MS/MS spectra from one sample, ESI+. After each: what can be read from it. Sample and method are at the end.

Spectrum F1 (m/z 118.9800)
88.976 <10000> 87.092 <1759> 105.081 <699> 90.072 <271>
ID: Likely inorganic or metal-containing ion. This scan alone may not settle the call. Confidence 0.78. RT 824 s.

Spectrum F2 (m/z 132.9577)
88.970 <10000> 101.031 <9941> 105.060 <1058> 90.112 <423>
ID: Likely inorganic or metal-containing ion. This scan alone may not settle the call. Confidence 0.75. RT 831 s.

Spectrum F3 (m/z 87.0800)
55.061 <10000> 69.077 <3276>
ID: Best ion formula, uncertain: C5H11O+. This scan alone may not settle the call. Some main peaks are unassigned, so the spectrum may be mixed. RT 825 s.

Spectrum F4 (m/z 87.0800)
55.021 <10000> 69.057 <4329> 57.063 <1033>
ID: Best ion formula, uncertain: C5H11O+. This scan alone may not settle the call. Some main peaks are unassigned, so the spectrum may be mixed. RT 831 s.

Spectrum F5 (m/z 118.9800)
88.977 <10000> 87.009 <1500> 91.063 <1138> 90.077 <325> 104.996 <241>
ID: Likely inorganic or metal-containing ion. This scan alone may not settle the call. Confidence 0.78. RT 830 s.

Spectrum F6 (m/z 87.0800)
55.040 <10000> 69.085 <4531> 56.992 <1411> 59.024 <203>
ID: Best ion formula, uncertain: C5H11O+. Some main peaks are unassigned, so the spectrum may be mixed. RT 830 s.

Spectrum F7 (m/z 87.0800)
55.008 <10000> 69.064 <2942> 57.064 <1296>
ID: Ion formula C5H11O+; adduct and structure open. This scan alone may not settle the call. Some main peaks are unassigned, so the spectrum may be mixed. RT 815 s.

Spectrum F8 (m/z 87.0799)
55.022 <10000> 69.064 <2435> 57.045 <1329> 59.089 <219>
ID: Best ion formula, uncertain: C5H11O+. This scan alone may not settle the call. Some main peaks are unassigned, so the spectrum may be mixed. RT 818 s.

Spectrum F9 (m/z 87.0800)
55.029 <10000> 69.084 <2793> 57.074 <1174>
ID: Best ion formula, uncertain: C5H11O+. This scan alone may not settle the call. Some main peaks are unassigned, so the spectrum may be mixed. RT 820 s.

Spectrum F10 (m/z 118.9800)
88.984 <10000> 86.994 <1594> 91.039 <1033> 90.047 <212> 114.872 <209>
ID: Likely inorganic or metal-containing ion. This scan alone may not settle the call. Confidence 0.78. RT 827 s.

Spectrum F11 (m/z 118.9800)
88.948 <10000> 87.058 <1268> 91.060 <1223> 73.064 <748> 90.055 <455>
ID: Likely inorganic or metal-containing ion. This scan alone may not settle the call. Confidence 0.77. RT 821 s.

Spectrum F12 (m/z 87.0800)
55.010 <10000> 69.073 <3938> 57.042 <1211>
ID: Best ion formula, uncertain: C5H11O+. This scan alone may not settle the call. Some main peaks are unassigned, so the spectrum may be mixed. RT 827 s.

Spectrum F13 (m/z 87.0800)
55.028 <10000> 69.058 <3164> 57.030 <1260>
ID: Best ion formula, uncertain: C5H11O+. This scan alone may not settle the call. Some main peaks are unassigned, so the spectrum may be mixed. RT 823 s.

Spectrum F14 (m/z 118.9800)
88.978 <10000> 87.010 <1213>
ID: Likely inorganic or metal-containing ion. This scan alone may not settle the call. Confidence 0.78. RT 831 s.

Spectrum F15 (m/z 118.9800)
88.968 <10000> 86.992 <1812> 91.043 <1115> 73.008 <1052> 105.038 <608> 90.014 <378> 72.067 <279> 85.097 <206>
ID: Likely inorganic or metal-containing ion. This scan alone may not settle the call. Confidence 0.78. RT 822 s.

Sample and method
Sample origin: Homo sapiens
Acquired on: LTQ Orbitrap Velos (Thermo Scientific)
Sample metadata: material: maternal plasma
Data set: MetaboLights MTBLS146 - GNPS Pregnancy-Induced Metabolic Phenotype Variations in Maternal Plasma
